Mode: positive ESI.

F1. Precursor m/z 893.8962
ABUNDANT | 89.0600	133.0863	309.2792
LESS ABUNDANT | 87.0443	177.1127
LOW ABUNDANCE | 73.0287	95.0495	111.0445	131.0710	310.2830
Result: Low-mass fragments fit 89.0600 C4H9O2+, 87.0443 C4H7O2+, 73.0287 C3H5O2+. Possible markers: 89.0600 (polyethylene glycol unit). Elutes at 3.1 min. CE 27.5.

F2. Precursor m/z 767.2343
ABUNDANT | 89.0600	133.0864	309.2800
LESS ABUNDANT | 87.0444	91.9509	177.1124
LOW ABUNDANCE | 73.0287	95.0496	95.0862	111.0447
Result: Low-mass fragments fit 95.0862 C7H11+, 89.0600 C4H9O2+, 87.0444 C4H7O2+, 73.0287 C3H5O2+. Possible markers: 89.0600 (polyethylene glycol unit). The spectrum may be mixed. Elutes at 3.2 min. CE 27.5.

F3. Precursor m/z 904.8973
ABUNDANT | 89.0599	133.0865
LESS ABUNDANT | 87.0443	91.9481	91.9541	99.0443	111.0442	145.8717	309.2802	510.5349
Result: Low-mass fragments fit 89.0599 C4H9O2+, 87.0443 C4H7O2+. Possible markers: 89.0599 (polyethylene glycol unit). Elutes at 3.2 min. CE 27.5.

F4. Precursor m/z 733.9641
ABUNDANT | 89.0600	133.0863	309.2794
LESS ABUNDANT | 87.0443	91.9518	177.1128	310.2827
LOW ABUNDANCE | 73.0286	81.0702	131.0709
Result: Low-mass fragments fit 89.0600 C4H9O2+, 87.0443 C4H7O2+, 81.0702 C6H9+, 73.0286 C3H5O2+. Possible markers: 89.0600 (polyethylene glycol unit). The spectrum may be mixed. Elutes at 3.2 min. CE 27.5.

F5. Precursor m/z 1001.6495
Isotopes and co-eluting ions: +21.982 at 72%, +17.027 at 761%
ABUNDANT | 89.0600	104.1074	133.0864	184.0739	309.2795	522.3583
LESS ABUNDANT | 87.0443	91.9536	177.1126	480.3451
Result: Low-mass fragments fit 104.1074 C5H14NO+, 89.0600 C4H9O2+, 87.0443 C4H7O2+. Possible markers: 104.1074 (choline), 89.0600 (polyethylene glycol unit). Elutes at 3.4 min. CE 27.5.

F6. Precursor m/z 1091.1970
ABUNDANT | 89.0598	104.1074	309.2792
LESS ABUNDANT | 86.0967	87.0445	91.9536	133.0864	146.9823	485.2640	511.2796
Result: Low-mass fragments fit 104.1074 C5H14NO+, 89.0598 C4H9O2+, 87.0445 C4H7O2+, 86.0967 C5H12N+. Possible markers: 104.1074 (choline), 89.0598 (polyethylene glycol unit). The spectrum may be mixed. Elutes at 3.5 min. CE 27.5.

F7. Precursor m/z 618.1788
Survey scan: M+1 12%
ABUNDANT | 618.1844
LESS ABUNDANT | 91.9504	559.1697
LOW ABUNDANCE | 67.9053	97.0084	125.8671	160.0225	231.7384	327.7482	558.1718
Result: Unknown. Elutes at 3.7 min. CE 27.5.

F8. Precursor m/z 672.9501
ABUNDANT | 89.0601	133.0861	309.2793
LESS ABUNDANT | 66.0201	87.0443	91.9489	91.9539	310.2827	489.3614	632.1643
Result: Low-mass fragments fit 89.0601 C4H9O2+, 87.0443 C4H7O2+. Possible markers: 89.0601 (polyethylene glycol unit). Elutes at 3.7 min. CE 27.5.

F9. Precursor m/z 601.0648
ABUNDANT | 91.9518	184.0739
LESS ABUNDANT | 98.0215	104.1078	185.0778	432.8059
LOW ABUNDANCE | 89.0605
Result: Low-mass fragments fit 104.1078 C5H14NO+, 89.0605 C4H9O2+. Possible markers: 104.1078 (choline). Elutes at 3.8 min. CE 27.5.

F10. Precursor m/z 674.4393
ABUNDANT | 184.0744 [C5H15NO4P+]	614.1793
LESS ABUNDANT | 91.9513	103.0679	133.0872	136.9956	146.9830	166.8144	491.3636	594.0629
Result: Tentatively the lipid PS 29:1 (C35H66NO10P, [M+H-H2O]+). Elutes at 3.9 min. CE 27.5.

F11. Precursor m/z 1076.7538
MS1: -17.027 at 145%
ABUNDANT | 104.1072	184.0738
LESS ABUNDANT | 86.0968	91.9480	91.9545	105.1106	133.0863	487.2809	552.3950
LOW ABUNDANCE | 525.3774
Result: Low-mass fragments fit 104.1072 C5H14NO+, 86.0968 C5H12N+. Possible markers: 104.1072 (choline). Elutes at 4.1 min. CE 27.5.

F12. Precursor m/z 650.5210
ABUNDANT | 184.0741 [C5H15NO4P+]
LOW ABUNDANCE | 86.0966	125.0002
Result: Tentatively the lipid SM 29:1;O2 (C34H69N2O6P, [M+NH4]+). The spectrum may be mixed. Elutes at 5.7 min. CE 27.5.

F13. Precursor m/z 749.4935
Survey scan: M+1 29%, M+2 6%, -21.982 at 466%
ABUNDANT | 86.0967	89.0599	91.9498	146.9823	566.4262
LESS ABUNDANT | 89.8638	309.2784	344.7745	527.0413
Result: Likely the lipid PC 32:4 (C40H72NO8P, [M+Na]+). What was isolated is the M+1 isotope of that ion. Elutes at 6.0 min. CE 27.5.

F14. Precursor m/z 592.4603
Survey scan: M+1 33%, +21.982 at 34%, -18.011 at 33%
ABUNDANT | 334.2420 [C17H36NO3S+]
LESS ABUNDANT | 91.9506	124.0071 [C2H6NO3S+]	258.2430 [C15H32NO2+]	352.2529 [C17H38NO4S+]	574.4505 [C32H64NO5S+ (loss of H2O)]
LOW ABUNDANCE | 358.7802	507.7373	507.8273	519.8279
Result: Tentatively CC(C)CCCCCCCCCCCC(O)C(CS(=O)(=O)O)NC(=O)C(O)CCCCCCCCCCC(C)C or a related isomer (C32H65NO6S, [M+H]+). Class: Fatty Acyls. Elutes at 6.2 min. CE 27.5.
Possible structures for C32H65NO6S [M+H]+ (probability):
- CC(C)CCCCCCCCCCCC(O)C(CS(=O)(=O)O)NC(=O)C(O)CCCCCCCCCCC(C)C 0.40
- CCCCCCCCCCCCCCC(O)C(CS(=O)(=O)O)NC(=O)C(O)CCCCCCCCCCCCC 0.10
- other 0.50

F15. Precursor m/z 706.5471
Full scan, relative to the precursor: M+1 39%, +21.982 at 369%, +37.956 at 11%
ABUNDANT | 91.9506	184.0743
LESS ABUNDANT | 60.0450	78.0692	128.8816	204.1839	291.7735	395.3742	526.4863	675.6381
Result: Mass differences fit C6H12O6 to 526.4863. Low-mass fragments fit 60.0450 C2H6NO+. Elutes at 6.4 min. CE 27.5.

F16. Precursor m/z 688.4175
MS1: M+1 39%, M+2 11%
ABUNDANT | 620.4321
LESS ABUNDANT | 91.9500	184.0737 [C5H15NO4P+]
LOW ABUNDANCE | 58.9069	68.9363	112.0682	137.9743	185.0777	337.0190	509.4482
Result: Tentatively the lipid PS 29:3 (C35H62NO10P, [M+H]+). Elutes at 6.6 min. CE 27.5.

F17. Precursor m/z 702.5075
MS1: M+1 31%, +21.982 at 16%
ABUNDANT | 184.0739 [C5H15NO4P+]
LESS ABUNDANT | 91.9510
LOW ABUNDANCE | 236.9731	620.4276 [C32H63NO8P+ (loss of C6H10)]
Result: Likely the lipid PC 30:2 (C38H72NO8P, [M+H]+). Elutes at 6.6 min. CE 27.5.

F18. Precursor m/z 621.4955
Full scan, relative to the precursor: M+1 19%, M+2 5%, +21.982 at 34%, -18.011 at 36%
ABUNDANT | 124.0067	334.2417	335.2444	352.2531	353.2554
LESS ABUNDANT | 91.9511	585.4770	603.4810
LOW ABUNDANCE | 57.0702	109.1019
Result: Tentatively CCCCCCCCCCCCCCCCCC(O)C(CS(=O)(=O)O)NC(=O)C(O)CCCCCCCCCCCC or a related isomer (C34H69NO6S, [M+H]+). Class: Fatty Acyls. What was isolated is the M+1 isotope of that ion. Elutes at 6.7 min. CE 27.5.

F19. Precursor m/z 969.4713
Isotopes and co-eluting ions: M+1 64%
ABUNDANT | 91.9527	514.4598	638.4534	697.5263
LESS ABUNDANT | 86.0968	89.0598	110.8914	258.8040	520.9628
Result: Low-mass fragments fit 89.0598 C4H9O2+, 86.0968 C5H12N+. Possible markers: 89.0598 (polyethylene glycol unit), 86.0968 (leucine or isoleucine immonium). Elutes at 6.9 min. CE 27.5.

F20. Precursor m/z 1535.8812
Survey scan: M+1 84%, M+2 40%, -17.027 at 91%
ABUNDANT | 204.0878 [C8H14NO5+]	264.2690 [C18H34N+]	274.0935 [C11H16NO7+]
LESS ABUNDANT | 125.3631	142.6464	248.0519	252.9173
Result: Ion C71H131N4O31+, likely [M+NH4]+ of C71H127N3O31; structure open. Elutes at 7.0 min. CE 27.5.
Possible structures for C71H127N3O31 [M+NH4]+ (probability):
- GM1 d18:1/16:0, CCCCCCCCCCCCCC=CC(O)C(COC1OC(CO)C(OC2OC(CO)C(OC3OC(CO)C(O)C(OC4OC(CO)C(O)C(O)C4O)C3NC(C)=O)C(OC3(C(=O)O)CC(O)C(NC(C)=O)C(C(O)C(O)CO)O3)C2O)C(O)C1O)NC(=O)CCCCCCCCCCCCCCC 0.30
- GM1b d18:1/16:0, CCCCCCCCCCCCCC=CC(O)C(COC1OC(CO)C(OC2OC(CO)C(OC3OC(CO)C(O)C(OC4OC(CO)C(O)C(OC5(C(=O)O)CC(O)C(NC(C)=O)C(C(O)C(O)CO)O5)C4O)C3NC(C)=O)C(O)C2O)C(O)C1O)NC(=O)CCCCCCCCCCCCCCC 0.04
- other 0.66

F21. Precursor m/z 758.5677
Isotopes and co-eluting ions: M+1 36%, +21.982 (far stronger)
ABUNDANT | 184.0739 [C5H15NO4P+]
LESS ABUNDANT | 91.9539	146.9826	517.4227 [C33H57O4+]
LOW ABUNDANCE | 86.0965 [C5H12N+]	89.0597	91.9476	154.0199	285.7211	428.9808
Result: Ion C42H81NO8P+, likely [M+H]+ of C42H80NO8P; structure open. Class: Glycerophospholipids. Elutes at 7.0 min. CE 27.5.

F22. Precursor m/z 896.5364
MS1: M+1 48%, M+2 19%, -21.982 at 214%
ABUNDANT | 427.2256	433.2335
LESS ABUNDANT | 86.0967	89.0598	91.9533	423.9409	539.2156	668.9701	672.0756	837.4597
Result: Low-mass fragments fit 89.0598 C4H9O2+, 86.0967 C5H12N+. Possible markers: 86.0967 (leucine or isoleucine immonium). Elutes at 7.1 min. CE 27.5.

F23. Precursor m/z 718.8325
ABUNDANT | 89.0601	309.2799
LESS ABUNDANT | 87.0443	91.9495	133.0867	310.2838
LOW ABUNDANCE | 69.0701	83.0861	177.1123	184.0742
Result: Low-mass fragments fit 89.0601 C4H9O2+, 87.0443 C4H7O2+, 83.0861 C6H11+, 69.0701 C5H9+. Possible markers: 89.0601 (polyethylene glycol unit). The spectrum may be mixed. Elutes at 7.2 min. CE 27.5.

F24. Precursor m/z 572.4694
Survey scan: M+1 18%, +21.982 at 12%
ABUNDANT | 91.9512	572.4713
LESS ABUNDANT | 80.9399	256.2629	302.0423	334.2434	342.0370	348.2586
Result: Tentative composition C33H66NO4S+. This ion alone may not settle the call. Elutes at 7.4 min. CE 27.5.

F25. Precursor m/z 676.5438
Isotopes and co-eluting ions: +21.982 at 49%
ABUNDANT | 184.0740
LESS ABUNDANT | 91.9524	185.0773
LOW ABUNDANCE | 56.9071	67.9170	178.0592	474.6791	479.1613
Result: Lipid SM 32:1;O2 (C37H75N2O6P, [M+H]+); chains and positions are not fixed. What was isolated is the M+1 isotope of that ion. Elutes at 7.5 min. CE 27.5.

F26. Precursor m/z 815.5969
ABUNDANT | 184.0737 [C5H15NO4P+]
LESS ABUNDANT | 91.9513	185.0782
LOW ABUNDANCE | 86.0965 [C5H12N+]	267.0975 [C12H15N2O5+]	632.4700	680.0545	726.6526	792.3483
Result: Tentative composition C44H84N2O9P+. This ion alone may not settle the call. The spectrum may be mixed. Elutes at 7.8 min. CE 27.5.

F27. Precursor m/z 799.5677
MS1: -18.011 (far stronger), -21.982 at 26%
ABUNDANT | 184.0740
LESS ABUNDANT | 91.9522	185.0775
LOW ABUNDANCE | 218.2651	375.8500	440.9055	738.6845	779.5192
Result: Likely the lipid PC 36:4;O (C44H80NO9P, [M+H]+). What was isolated is the M+1 isotope of that ion. Elutes at 7.9 min. CE 27.5.

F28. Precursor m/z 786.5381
ABUNDANT | 184.0740
LESS ABUNDANT | 86.0967 [C5H12N+]	185.0775	186.0784
LOW ABUNDANCE | 91.9479	91.9543	146.9821 [C2H5NaO4P+]	187.0819	603.4732	727.4645 [C41H69NaO7P+ (loss of C3H9N)]
Result: Tentative composition C44H78NNaO7P+. This ion alone may not settle the call. The spectrum may be mixed. Elutes at 7.9 min. CE 27.5.

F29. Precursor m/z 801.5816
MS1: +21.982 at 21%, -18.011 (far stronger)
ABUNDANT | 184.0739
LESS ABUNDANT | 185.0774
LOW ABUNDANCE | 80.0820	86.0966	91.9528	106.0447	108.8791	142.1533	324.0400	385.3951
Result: Tentatively the lipid PC 36:3;O (C44H82NO9P, [M+H]+). What was isolated is the M+1 isotope of that ion. Elutes at 8.3 min. CE 27.5.

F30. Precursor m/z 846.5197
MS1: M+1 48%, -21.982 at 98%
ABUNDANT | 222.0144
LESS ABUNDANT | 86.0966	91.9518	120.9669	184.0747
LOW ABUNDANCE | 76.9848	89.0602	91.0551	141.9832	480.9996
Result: Low-mass fragments fit 91.0551 C7H7+, 89.0602 C4H9O2+, 86.0966 C5H12N+. Elutes at 8.7 min. CE 27.5.

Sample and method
Species: Mus musculus
Instrument: Thermo Q Exactive Orbitrap
Run details: material: blood plasma; medium: linoleic acid-enriched diet; treatment: dimethyl fumarate; sample source: Plasma; diet: LA; chromatography: Reversed phase; Thermo Acclaim C30 (150 x 2.1mm,3um)
Project: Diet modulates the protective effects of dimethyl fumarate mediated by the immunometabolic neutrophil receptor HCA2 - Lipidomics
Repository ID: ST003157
